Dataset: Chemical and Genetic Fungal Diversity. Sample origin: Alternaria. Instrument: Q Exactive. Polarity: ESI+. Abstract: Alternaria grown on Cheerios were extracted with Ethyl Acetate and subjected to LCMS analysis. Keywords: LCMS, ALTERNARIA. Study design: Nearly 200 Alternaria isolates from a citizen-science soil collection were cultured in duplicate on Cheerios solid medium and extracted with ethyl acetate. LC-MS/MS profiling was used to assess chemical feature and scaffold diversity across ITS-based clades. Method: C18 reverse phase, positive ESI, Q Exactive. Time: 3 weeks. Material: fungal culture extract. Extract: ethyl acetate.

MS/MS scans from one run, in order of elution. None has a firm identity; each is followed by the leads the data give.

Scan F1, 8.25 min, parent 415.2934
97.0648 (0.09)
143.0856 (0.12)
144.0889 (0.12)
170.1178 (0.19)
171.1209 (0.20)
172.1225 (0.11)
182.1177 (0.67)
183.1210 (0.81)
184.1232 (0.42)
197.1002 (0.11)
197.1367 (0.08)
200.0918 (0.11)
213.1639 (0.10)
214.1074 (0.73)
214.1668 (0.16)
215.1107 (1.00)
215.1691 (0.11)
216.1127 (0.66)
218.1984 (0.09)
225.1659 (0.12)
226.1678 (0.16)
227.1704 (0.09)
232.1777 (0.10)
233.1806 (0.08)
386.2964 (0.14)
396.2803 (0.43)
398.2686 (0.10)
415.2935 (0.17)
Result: Low-mass fragments fit 170.1178 C9H16NO2+, 143.0856 C11H11+, 97.0648 C6H9O+. No formula scored well. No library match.

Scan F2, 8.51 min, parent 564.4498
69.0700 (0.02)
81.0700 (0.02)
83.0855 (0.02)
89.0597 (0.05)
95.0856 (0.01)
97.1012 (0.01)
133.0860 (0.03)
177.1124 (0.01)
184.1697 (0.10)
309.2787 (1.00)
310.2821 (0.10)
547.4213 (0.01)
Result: [M+NH4]+ of C30H58O8; a weak lead is CCCCCCCCC=CCCCCCCCC(=O)OCCOCCOCCOCCOCCOCCO or something close to it. Likely class: Fatty Acyls.
Assigned peaks: m/z 184.1697 C11H22NO+ | m/z 309.2787 C20H37O2+
Ranked candidates for C30H58O8 [M+NH4]+: CCCCCCCCC=CCCCCCCCC(=O)OCCOCCOCCOCCOCCOCCO, p=0.66 | other, p=0.34

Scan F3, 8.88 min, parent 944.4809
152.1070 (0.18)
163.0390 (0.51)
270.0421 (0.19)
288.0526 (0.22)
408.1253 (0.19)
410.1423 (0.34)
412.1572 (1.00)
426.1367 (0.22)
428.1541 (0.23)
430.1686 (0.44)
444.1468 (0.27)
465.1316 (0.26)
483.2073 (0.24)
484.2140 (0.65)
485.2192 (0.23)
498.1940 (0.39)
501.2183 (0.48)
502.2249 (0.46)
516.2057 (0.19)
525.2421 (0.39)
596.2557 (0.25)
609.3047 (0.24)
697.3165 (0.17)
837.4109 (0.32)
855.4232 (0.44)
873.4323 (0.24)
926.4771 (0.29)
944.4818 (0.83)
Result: Low-mass fragments fit 152.1070 C9H14NO+. No formula scored well. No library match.

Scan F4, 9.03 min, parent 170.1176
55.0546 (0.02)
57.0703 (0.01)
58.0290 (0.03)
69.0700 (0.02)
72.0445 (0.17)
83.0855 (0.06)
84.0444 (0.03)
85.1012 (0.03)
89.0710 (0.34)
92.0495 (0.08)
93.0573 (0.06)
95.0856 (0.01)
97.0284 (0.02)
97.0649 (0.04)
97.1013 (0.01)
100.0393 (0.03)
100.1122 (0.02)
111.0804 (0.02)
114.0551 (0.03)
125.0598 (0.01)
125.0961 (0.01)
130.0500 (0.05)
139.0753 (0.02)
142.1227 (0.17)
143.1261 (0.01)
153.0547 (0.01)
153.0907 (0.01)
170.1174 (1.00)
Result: C9H16NO2+; most likely C9H15NO2 as [M+H]+. No structure assigned.
Assigned peaks: m/z 55.0546 C4H7+ | m/z 58.0290 C2H4NO+ | m/z 69.0700 C5H9+ | m/z 72.0445 C3H6NO+ (C6H10O lost) | m/z 83.0855 C6H11+ (C3H5NO2 lost) | m/z 84.0444 C4H6NO+ (C5H10O lost) | m/z 85.1012 C6H13+ (C3H3NO2 lost) | m/z 92.0495 C6H6N+ (C3H10O2 lost) | m/z 93.0573 C6H7N+• | m/z 97.0284 C5H5O2+ (C4H11N lost) | m/z 97.0649 C6H9O+ (C3H7NO lost) | m/z 100.0393 C4H6NO2+ (C5H10 lost) | m/z 100.1122 C6H14N+ (C3H2O2 lost) | m/z 111.0804 C7H11O+ (C2H5NO lost) | m/z 114.0551 C5H8NO2+ (C4H8 lost) | m/z 125.0598 C7H9O2+ (C2H7N lost) | m/z 139.0753 C8H11O2+ (CH5N lost) | m/z 142.1227 C8H16NO+ (CO lost) | m/z 170.1174 C9H16NO2+ (precursor)

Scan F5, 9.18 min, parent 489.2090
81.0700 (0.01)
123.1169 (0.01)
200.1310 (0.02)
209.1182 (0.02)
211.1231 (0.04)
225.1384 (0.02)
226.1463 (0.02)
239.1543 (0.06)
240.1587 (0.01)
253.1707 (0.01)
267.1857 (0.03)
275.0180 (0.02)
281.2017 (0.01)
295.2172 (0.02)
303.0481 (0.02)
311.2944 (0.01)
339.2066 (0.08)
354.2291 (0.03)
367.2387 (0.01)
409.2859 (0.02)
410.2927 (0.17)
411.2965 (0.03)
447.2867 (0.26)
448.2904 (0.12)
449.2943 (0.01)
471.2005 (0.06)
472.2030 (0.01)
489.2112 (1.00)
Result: Best ion formula, uncertain: C26H38BrN2O2+.
Assigned peaks: m/z 123.1169 C9H15+ | m/z 211.1231 C14H15N2+ | m/z 225.1384 C15H17N2+ | m/z 239.1543 C16H19N2+ | m/z 267.1857 C18H23N2+ | m/z 275.0180 C13H12BrN2+ | m/z 281.2017 C19H25N2+ | m/z 295.2172 C20H27N2+ | m/z 303.0481 C15H16BrN2+ | m/z 339.2066 C21H27N2O2+ | m/z 354.2291 C22H30N2O2+• | m/z 367.2387 C23H31N2O2+ | m/z 409.2859 C26H37N2O2+ (HBr lost) | m/z 410.2927 C26H38N2O2+• | m/z 471.2005 C26H36BrN2O+ (H2O lost) | m/z 489.2112 C26H38BrN2O2+ (precursor)

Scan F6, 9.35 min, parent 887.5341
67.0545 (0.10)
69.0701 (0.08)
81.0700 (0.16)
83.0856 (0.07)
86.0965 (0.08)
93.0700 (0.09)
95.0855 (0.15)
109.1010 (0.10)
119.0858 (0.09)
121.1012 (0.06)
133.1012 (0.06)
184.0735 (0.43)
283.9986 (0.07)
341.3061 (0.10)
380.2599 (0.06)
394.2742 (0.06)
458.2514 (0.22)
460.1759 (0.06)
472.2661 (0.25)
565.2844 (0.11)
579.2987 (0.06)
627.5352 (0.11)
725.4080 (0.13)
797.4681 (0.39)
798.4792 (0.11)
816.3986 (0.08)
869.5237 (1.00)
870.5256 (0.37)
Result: Neutral losses: H2O to 869.5237. Low-mass fragments fit 133.1012 C10H13+, 121.1012 C9H13+, 119.0858 C9H11+, 109.1010 C8H13+, 95.0855 C7H11+, 93.0700 C7H9+, 86.0965 C5H12N+, 83.0856 C6H11+, 81.0700 C6H9+, 69.0701 C5H9+, 67.0545 C5H7+. No formula scored well. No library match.

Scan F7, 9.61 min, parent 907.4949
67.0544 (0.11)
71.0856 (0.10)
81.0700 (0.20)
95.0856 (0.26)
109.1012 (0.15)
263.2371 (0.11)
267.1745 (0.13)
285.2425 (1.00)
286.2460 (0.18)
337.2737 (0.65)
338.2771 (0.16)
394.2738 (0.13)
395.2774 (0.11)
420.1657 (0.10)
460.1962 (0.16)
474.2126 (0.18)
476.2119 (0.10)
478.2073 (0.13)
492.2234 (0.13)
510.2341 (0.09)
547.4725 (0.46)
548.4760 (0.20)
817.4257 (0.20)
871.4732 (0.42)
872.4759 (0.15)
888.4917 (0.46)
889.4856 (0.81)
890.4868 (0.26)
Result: Neutral losses: H2O to 889.4856, 2 H2O to 871.4732. Low-mass fragments fit 109.1012 C8H13+, 95.0856 C7H11+, 81.0700 C6H9+, 71.0856 C5H11+, 67.0544 C5H7+. No formula scored well. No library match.

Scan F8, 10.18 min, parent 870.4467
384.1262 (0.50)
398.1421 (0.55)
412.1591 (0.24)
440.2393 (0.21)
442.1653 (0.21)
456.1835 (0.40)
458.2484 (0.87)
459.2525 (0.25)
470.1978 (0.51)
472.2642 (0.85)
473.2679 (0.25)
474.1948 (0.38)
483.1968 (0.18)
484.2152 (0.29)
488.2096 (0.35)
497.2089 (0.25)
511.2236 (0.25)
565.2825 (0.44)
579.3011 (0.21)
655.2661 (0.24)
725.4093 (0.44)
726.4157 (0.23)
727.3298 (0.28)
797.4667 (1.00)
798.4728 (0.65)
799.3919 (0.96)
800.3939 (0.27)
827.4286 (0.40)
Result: No formula scored well. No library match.

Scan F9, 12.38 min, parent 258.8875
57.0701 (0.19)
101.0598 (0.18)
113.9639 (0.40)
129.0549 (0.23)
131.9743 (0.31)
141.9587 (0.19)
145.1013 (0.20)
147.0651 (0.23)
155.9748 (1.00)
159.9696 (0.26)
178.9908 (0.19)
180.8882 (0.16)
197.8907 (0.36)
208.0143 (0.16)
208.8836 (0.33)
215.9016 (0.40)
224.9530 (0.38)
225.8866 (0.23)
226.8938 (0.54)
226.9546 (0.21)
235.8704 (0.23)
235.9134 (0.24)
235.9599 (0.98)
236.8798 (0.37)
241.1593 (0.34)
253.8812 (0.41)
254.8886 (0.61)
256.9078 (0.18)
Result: Reads as inorganic or metal-containing ion.
